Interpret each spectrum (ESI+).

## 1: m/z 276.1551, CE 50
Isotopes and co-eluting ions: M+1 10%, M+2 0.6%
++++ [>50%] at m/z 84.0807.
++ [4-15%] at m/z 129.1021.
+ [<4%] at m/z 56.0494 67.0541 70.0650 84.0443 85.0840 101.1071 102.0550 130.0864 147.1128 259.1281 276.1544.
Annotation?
[M+H]+ of C11H21N3O5; a weak lead is lysylglutamic acid, NCCCCC(N)C(=O)NC(CCC(=O)O)C(=O)O or something close to it. Class: Carboxylic acids and derivatives. (p = 0.54). It comes off at 886 s.
Peaks:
  m/z 84.0807 C5H10N+
  m/z 129.1021 C6H13N2O+
  m/z 276.1544 precursor
Candidates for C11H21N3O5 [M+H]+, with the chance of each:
  lysylglutamic acid, NCCCCC(N)C(=O)NC(CCC(=O)O)C(=O)O, p=0.54
  gamma-Glutamyllysine, NCCCCC(NC(=O)CCC(N)C(=O)O)C(=O)O, p=0.03
  not listed, p=0.43

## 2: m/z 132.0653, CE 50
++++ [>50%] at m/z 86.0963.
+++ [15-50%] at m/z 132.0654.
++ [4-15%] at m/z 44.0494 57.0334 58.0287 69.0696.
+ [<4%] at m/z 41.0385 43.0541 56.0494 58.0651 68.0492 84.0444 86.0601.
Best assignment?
Ion formula C5H10NO3+; adduct and structure open. Some main peaks are unassigned, so the spectrum may be mixed. The spectrum may be mixed. It comes off at 889 s.

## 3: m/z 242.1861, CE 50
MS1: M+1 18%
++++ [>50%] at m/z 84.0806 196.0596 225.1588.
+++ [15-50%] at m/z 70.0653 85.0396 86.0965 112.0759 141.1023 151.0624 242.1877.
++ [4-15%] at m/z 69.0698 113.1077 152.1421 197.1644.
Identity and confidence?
C12H24N3O2+; most likely C12H23N3O2 as [M+H]+. No structure assigned. (p = 0.71). It comes off at 893 s.
Peaks:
  m/z 69.0698 C5H9+
  m/z 70.0653 C4H8N+
  m/z 84.0806 C5H10N+
  m/z 85.0396 C3H5N2O+
  m/z 86.0965 C5H12N+
  m/z 112.0759 C6H10NO+
  m/z 113.1077 C6H13N2+
  m/z 141.1023 C7H13N2O+
  m/z 197.1644 C11H21N2O+
  m/z 225.1588 C12H21N2O2+
  m/z 242.1877 precursor
Candidates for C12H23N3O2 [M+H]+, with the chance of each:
  3-(4-aminobutyl)-6-(2-methylpropyl)piperazine-2,5-dione, CC(C)CC1NC(=O)C(CCCCN)NC1=O, p=0.34
  3-(4-aminobutyl)-6-[(2S)-butan-2-yl]piperazine-2,5-dione, CCC(C)C1NC(=O)C(CCCCN)NC1=O (in silico), p=0.12
  not listed, p=0.54

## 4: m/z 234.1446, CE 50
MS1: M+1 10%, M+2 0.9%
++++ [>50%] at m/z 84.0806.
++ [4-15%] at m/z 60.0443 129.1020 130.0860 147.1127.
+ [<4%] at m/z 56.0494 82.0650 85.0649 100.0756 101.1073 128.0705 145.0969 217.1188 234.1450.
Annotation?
Likely Seryl-lysine, NCCCCC(NC(=O)C(N)CO)C(=O)O or a close isomer (C9H19N3O4, [M+H]+). Class: Carboxylic acids and derivatives. (p = 0.77). It comes off at 888 s.
Peaks:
  m/z 60.0443 C2H6NO+
  m/z 84.0806 C5H10N+
  m/z 129.1020 C6H13N2O+
  m/z 130.0860 C6H12NO2+
  m/z 147.1127 C6H15N2O2+
  m/z 234.1450 precursor
Candidates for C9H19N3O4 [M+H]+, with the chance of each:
  Seryl-lysine, NCCCCC(NC(=O)C(N)CO)C(=O)O, p=0.77
  not listed, p=0.23

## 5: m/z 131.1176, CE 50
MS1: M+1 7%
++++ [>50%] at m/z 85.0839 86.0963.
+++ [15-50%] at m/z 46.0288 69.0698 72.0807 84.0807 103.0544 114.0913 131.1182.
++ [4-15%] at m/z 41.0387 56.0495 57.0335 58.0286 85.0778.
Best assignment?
C6H15N2O+; most likely C6H14N2O as [M+H]+. No structure assigned. (p = 0.96). It comes off at 893 s.
Peaks:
  m/z 41.0387 C3H5+
  m/z 46.0288 CH4NO+
  m/z 56.0495 C3H6N+
  m/z 57.0335 C3H5O+
  m/z 58.0286 C2H4NO+
  m/z 69.0698 C5H9+
  m/z 72.0807 C4H10N+
  m/z 84.0807 C5H10N+
  m/z 86.0963 C5H12N+
  m/z 114.0913 C6H12NO+
  m/z 131.1182 precursor
Candidates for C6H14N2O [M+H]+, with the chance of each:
  N-(5-aminopentyl)formamide, NCCCCCNC=O, p=0.45
  not listed, p=0.55

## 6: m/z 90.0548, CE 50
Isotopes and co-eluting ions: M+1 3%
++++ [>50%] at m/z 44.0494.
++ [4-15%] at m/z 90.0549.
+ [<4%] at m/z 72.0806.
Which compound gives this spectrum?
[M+H]+ of C3H7NO2; best candidate, uncertain: Alanine, CC(N)C(=O)O. Class: Carboxylic acids and derivatives. (p = 0.51). It comes off at 888 s.
Peaks:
  m/z 44.0494 C2H6N+
  m/z 90.0549 precursor
Candidates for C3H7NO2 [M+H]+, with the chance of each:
  Alanine, CC(N)C(=O)O, p=0.51
  Sarcosine, CNCC(=O)O, p=0.13
  not listed, p=0.36

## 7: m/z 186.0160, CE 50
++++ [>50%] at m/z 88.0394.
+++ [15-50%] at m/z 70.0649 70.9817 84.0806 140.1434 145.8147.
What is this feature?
Ion formula C3H9NO6P+; adduct and structure open. This scan alone may not settle the call. Some main peaks are unassigned, so the spectrum may be mixed. It comes off at 890 s.

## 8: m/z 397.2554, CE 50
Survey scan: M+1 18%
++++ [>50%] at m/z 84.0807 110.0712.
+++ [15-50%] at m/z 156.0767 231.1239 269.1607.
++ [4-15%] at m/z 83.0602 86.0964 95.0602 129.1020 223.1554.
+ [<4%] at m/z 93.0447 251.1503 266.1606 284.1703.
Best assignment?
[M+H]+ of C18H32N6O4; a weak lead is CC(C)CC(NC(=O)C(Cc1cnc[nH]1)NC(=O)C(N)CCCCN)C(=O)O or something close to it. Class: Polypeptides. (p = 0.53). It comes off at 892 s.
Peaks:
  m/z 83.0602 C4H7N2+
  m/z 84.0807 C5H10N+
  m/z 86.0964 C5H12N+
  m/z 95.0602 C5H7N2+
  m/z 110.0712 C5H8N3+
  m/z 129.1020 C6H13N2O+
  m/z 156.0767 C6H10N3O2+
  m/z 223.1554 C11H19N4O+
  m/z 269.1607 C12H21N4O3+

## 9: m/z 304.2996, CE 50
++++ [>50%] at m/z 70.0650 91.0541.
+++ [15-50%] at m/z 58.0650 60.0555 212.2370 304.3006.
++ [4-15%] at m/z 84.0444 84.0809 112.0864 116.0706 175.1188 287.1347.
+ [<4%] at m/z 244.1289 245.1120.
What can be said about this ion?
[M]+ of C21H38N; a weak lead is Benzododecinium, CCCCCCCCCCCC[N+](C)(C)Cc1ccccc1 or something close to it. This spectrum alone may not be enough to confirm it. (p = 0.50) The spectrum may be mixed. It comes off at 891 s.
Peaks:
  m/z 58.0650 C3H8N+
  m/z 70.0650 C4H8N+
  m/z 84.0809 C5H10N+
  m/z 91.0541 C7H7+
  m/z 212.2370 C14H30N+
  m/z 304.3006 precursor
Candidates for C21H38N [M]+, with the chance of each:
  Benzododecinium, CCCCCCCCCCCC[N+](C)(C)Cc1ccccc1, p=0.50
  not listed, p=0.50

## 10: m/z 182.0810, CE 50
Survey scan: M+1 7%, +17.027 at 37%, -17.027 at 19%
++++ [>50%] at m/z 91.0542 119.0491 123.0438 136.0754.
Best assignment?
[M+H]+ of C9H11NO3; a weak lead is Tyrosine, NC(Cc1ccc(O)cc1)C(=O)O or something close to it. Class: Carboxylic acids and derivatives. (p = 0.64). It comes off at 887 s.
Peaks:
  m/z 91.0542 C7H7+
  m/z 119.0491 C8H7O+
  m/z 123.0438 C7H7O2+
  m/z 136.0754 C8H10NO+
Candidates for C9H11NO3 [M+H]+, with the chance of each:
  Tyrosine, NC(Cc1ccc(O)cc1)C(=O)O, p=0.43
  3-Hydroxyphenylalanine, NC(Cc1cccc(O)c1)C(=O)O, p=0.05
  o-Tyrosine, NC(Cc1ccccc1O)C(=O)O, p=0.04
  not listed, p=0.48

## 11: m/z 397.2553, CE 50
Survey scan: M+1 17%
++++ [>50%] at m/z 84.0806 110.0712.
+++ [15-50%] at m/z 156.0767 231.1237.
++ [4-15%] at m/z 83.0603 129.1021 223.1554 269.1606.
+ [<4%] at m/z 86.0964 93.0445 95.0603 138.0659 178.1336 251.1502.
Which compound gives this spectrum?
[M+H]+ of C18H32N6O4; a weak lead is CC(C)CC(NC(=O)C(Cc1cnc[nH]1)NC(=O)C(N)CCCCN)C(=O)O or something close to it. Class: Polypeptides. (p = 0.53). It comes off at 888 s.
Peaks:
  m/z 83.0603 C4H7N2+
  m/z 84.0806 C5H10N+
  m/z 110.0712 C5H8N3+
  m/z 129.1021 C6H13N2O+
  m/z 156.0767 C6H10N3O2+
  m/z 223.1554 C11H19N4O+
  m/z 269.1606 C12H21N4O3+

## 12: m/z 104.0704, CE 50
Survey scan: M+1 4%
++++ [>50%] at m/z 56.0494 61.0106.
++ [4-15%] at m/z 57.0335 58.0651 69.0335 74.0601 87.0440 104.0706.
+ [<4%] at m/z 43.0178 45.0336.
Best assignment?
C4H10NO2+; most likely C4H9NO2 as [M+H]+. No structure assigned. (p = 0.86). It comes off at 893 s.
Peaks:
  m/z 56.0494 C3H6N+
  m/z 57.0335 C3H5O+
  m/z 58.0651 C3H8N+
  m/z 69.0335 C4H5O+
  m/z 74.0601 C3H8NO+
  m/z 87.0440 C4H7O2+
  m/z 104.0706 precursor
Candidates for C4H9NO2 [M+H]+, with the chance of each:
  (3-aminooxetan-3-yl)methanol, NC1(CO)COC1, p=0.11
  not listed, p=0.89

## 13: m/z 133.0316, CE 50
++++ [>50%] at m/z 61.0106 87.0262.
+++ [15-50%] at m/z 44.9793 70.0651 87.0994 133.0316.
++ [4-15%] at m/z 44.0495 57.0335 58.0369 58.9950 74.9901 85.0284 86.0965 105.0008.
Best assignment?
Precursor loses CH2O2 to 87.0262. Small ions: 85.0284 C4H5O2+, 57.0335 C3H5O+. The spectrum may be mixed. It comes off at 891 s.

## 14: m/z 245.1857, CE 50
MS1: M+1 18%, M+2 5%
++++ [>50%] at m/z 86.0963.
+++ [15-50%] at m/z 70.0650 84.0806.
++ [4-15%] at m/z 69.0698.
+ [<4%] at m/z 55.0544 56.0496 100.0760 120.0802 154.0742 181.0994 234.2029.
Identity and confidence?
[M+H]+ of C12H24N2O3; a weak lead is H-Leu-Ile-OH, CCC(C)C(NC(=O)C(N)CC(C)C)C(=O)O or something close to it. Class: Carboxylic acids and derivatives. (p = 0.56). It comes off at 889 s.
Peaks:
  m/z 69.0698 C5H9+
  m/z 70.0650 C4H8N+
  m/z 84.0806 C5H10N+
  m/z 86.0963 C5H12N+

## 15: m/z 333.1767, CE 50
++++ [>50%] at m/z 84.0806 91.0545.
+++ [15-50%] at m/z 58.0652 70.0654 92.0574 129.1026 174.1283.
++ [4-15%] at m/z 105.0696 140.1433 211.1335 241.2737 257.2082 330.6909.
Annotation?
C13H25N4O6+; most likely C13H24N4O6 as [M+H]+. No structure assigned. (p = 0.81) The spectrum may be mixed. It comes off at 887 s.
Peaks:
  m/z 58.0652 C3H8N+
  m/z 70.0654 C4H8N+
  m/z 84.0806 C5H10N+
  m/z 91.0545 C7H7+
  m/z 105.0696 C8H9+
  m/z 129.1026 C6H13N2O+
  m/z 140.1433 C9H18N+
  m/z 174.1283 C12H16N+

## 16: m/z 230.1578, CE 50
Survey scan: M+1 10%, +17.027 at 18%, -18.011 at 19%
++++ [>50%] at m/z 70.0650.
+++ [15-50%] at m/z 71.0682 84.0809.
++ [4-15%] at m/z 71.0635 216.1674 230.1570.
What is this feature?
Ion formula C11H21N2O3+; adduct and structure open. The selected precursor is its M+1 isotope peak. (p = 0.93). It comes off at 888 s.

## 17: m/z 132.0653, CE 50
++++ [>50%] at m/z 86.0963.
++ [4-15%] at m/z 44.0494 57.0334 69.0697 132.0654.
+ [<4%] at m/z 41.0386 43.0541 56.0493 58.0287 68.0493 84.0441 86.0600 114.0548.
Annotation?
Ion formula C5H10NO3+; adduct and structure open. Some main peaks are unassigned, so the spectrum may be mixed. The spectrum may be mixed. It comes off at 893 s.

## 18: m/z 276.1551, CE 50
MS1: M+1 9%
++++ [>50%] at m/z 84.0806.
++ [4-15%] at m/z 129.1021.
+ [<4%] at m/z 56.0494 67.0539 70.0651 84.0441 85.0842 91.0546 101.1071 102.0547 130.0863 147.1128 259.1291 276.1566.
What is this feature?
[M+H]+ of C11H21N3O5; a weak lead is lysylglutamic acid, NCCCCC(N)C(=O)NC(CCC(=O)O)C(=O)O or something close to it. Class: Carboxylic acids and derivatives. (p = 0.54). It comes off at 891 s.
Peaks:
  m/z 84.0806 C5H10N+
  m/z 129.1021 C6H13N2O+
  m/z 276.1566 precursor
Candidates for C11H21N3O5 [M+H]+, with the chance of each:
  lysylglutamic acid, NCCCCC(N)C(=O)NC(CCC(=O)O)C(=O)O, p=0.54
  gamma-Glutamyllysine, NCCCCC(NC(=O)CCC(N)C(=O)O)C(=O)O, p=0.03
  not listed, p=0.43

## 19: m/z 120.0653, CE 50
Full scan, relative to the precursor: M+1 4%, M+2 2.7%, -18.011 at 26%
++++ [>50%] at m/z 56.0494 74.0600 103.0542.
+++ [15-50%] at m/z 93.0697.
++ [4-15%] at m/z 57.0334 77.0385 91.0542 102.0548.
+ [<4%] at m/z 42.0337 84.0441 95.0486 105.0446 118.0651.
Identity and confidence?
Ion formula C4H10NO3+; adduct and structure open. It comes off at 887 s.

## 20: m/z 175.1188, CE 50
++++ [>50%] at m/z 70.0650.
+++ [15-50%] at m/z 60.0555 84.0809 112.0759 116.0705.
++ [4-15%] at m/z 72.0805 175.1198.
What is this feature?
[M+H]+ of C6H14N4O2, probably Arginine, NC(N)=NCCCC(N)C(=O)O. Class: Carboxylic acids and derivatives. (p = 0.78). It comes off at 891 s.
Peaks:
  m/z 70.0650 C4H8N+
  m/z 72.0805 C4H10N+
  m/z 84.0809 C5H10N+
  m/z 116.0705 C5H10NO2+
  m/z 175.1198 precursor
Candidates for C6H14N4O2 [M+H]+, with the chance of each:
  Arginine, NC(N)=NCCCC(N)C(=O)O, p=0.78
  not listed, p=0.22

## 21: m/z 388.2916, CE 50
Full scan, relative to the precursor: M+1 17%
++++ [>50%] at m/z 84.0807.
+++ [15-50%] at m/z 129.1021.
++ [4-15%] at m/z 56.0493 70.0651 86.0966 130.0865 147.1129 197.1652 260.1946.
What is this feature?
C18H38N5O4+; most likely C18H37N5O4 as [M+H]+. No structure assigned. (p = 0.99). It comes off at 889 s.
Peaks:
  m/z 56.0493 C3H6N+
  m/z 70.0651 C4H8N+
  m/z 84.0807 C5H10N+
  m/z 86.0966 C5H12N+
  m/z 129.1021 C6H13N2O+
  m/z 130.0865 C6H12NO2+
  m/z 147.1129 C6H15N2O2+
  m/z 197.1652 C11H21N2O+
Candidates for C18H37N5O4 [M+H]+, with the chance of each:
  lysylleucyllysine, CC(C)CC(NC(=O)C(N)CCCCN)C(=O)NC(CCCCN)C(=O)O, p=0.13
  leucyllysyllysine, CC(C)CC(N)C(=O)NC(CCCCN)C(=O)NC(CCCCN)C(=O)O, p=0.04
  lysylisoleucyllysine, CCC(C)C(NC(=O)C(N)CCCCN)C(=O)NC(CCCCN)C(=O)O, p=0.04
  not listed, p=0.79

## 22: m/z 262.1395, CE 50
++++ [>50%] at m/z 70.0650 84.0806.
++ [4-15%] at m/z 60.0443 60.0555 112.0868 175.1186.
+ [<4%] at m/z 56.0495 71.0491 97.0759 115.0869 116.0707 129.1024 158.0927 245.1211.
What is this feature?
[M+H]+ of C10H19N3O5; a weak lead is Alpha-Aspartyl-lysine, NCCCCC(NC(=O)C(N)CC(=O)O)C(=O)O or something close to it. Class: Carboxylic acids and derivatives. (p = 0.69) The spectrum may be mixed. It comes off at 887 s.
Peaks:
  m/z 60.0443 C2H6NO+
  m/z 70.0650 C4H8N+
  m/z 84.0806 C5H10N+
  m/z 112.0868 C5H10N3+

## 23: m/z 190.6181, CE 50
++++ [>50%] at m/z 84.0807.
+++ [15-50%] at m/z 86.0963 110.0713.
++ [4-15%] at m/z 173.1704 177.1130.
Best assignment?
Unassigned. It comes off at 889 s.

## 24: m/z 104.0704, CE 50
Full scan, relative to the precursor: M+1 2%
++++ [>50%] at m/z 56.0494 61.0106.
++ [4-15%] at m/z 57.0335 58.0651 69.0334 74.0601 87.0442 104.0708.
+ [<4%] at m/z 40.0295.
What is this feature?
C4H10NO2+; most likely C4H9NO2 as [M+H]+. No structure assigned. (p = 0.86). It comes off at 888 s.
Peaks:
  m/z 56.0494 C3H6N+
  m/z 57.0335 C3H5O+
  m/z 58.0651 C3H8N+
  m/z 69.0334 C4H5O+
  m/z 74.0601 C3H8NO+
  m/z 87.0442 C4H7O2+
  m/z 104.0708 precursor
Candidates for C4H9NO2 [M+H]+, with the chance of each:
  (3-aminooxetan-3-yl)methanol, NC1(CO)COC1, p=0.11
  not listed, p=0.89

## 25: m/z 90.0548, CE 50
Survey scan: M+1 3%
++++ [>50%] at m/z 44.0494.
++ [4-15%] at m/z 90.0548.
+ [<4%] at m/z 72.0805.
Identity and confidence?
[M+H]+ of C3H7NO2; best candidate, uncertain: Alanine, CC(N)C(=O)O. Class: Carboxylic acids and derivatives. (p = 0.51). It comes off at 892 s.
Peaks:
  m/z 44.0494 C2H6N+
  m/z 90.0548 precursor
Candidates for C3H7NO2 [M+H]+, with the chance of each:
  Alanine, CC(N)C(=O)O, p=0.51
  Sarcosine, CNCC(=O)O, p=0.13
  not listed, p=0.36

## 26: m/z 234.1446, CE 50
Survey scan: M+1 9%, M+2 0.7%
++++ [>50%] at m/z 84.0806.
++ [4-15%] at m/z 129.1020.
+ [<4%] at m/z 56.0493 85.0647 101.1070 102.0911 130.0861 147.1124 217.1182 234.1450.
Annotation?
Likely Seryl-lysine, NCCCCC(NC(=O)C(N)CO)C(=O)O or a close isomer (C9H19N3O4, [M+H]+). Class: Carboxylic acids and derivatives. (p = 0.76). It comes off at 892 s.
Peaks:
  m/z 84.0806 C5H10N+
  m/z 129.1020 C6H13N2O+
  m/z 234.1450 precursor
Candidates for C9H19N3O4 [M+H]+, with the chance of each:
  Seryl-lysine, NCCCCC(NC(=O)C(N)CO)C(=O)O, p=0.76
  not listed, p=0.24

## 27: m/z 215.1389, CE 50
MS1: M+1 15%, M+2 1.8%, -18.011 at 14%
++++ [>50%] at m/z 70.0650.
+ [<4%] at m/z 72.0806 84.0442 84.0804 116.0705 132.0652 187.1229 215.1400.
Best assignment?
Likely H-Pro-Val-OH, CC(C)C(NC(=O)C1CCCN1)C(=O)O or a close isomer (C10H18N2O3, [M+H]+). Class: Carboxylic acids and derivatives. (p = 0.78). It comes off at 890 s.
Peaks:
  m/z 70.0650 C4H8N+
  m/z 215.1400 precursor
Candidates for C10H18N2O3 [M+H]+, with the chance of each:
  H-Pro-Val-OH, CC(C)C(NC(=O)C1CCCN1)C(=O)O, p=0.78
  not listed, p=0.22

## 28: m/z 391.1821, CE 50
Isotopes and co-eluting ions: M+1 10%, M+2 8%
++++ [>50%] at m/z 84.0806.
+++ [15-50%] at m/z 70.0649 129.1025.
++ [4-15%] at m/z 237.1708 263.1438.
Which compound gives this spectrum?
[M+H]+ of C15H26N4O8; a weak lead is Lys-Glu-Asp, NCCCCC(N)C(=O)NC(CCC(=O)O)C(=O)NC(CC(=O)O)C(=O)O or something close to it. (p = 0.52). It comes off at 886 s.
Peaks:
  m/z 70.0649 C4H8N+
  m/z 84.0806 C5H10N+
  m/z 129.1025 C6H13N2O+
  m/z 237.1708 C12H21N4O+
Candidates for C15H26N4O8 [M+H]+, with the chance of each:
  Lys-Asp-Glu, NCCCCC(N)C(=O)NC(CC(=O)O)C(=O)NC(CCC(=O)O)C(=O)O, p=0.14
  Lys-Glu-Asp, NCCCCC(N)C(=O)NC(CCC(=O)O)C(=O)NC(CC(=O)O)C(=O)O, p=0.06
  not listed, p=0.80

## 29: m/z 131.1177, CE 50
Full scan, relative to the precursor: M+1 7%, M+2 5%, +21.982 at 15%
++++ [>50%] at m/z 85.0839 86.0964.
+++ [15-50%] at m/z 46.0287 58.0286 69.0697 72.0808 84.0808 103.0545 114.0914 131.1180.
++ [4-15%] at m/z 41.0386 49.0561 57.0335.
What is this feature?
C6H15N2O+; most likely C6H14N2O as [M+H]+. No structure assigned. Class: Carboxylic acids and derivatives. (p = 0.96). It comes off at 887 s.
Peaks:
  m/z 41.0386 C3H5+
  m/z 46.0287 CH4NO+
  m/z 57.0335 C3H5O+
  m/z 58.0286 C2H4NO+
  m/z 69.0697 C5H9+
  m/z 72.0808 C4H10N+
  m/z 84.0808 C5H10N+
  m/z 86.0964 C5H12N+
  m/z 114.0914 C6H12NO+
  m/z 131.1180 precursor
Candidates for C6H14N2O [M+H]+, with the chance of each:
  N-(5-aminopentyl)formamide, NCCCCCNC=O, p=0.45
  not listed, p=0.55

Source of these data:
Species: Escherichia coli
Instrument: Thermo Orbitrap Exploris 240
Sample metadata: material: culture supernatant; time: 4 h; strain: clinical isolate; dose: 4x MIC
Project: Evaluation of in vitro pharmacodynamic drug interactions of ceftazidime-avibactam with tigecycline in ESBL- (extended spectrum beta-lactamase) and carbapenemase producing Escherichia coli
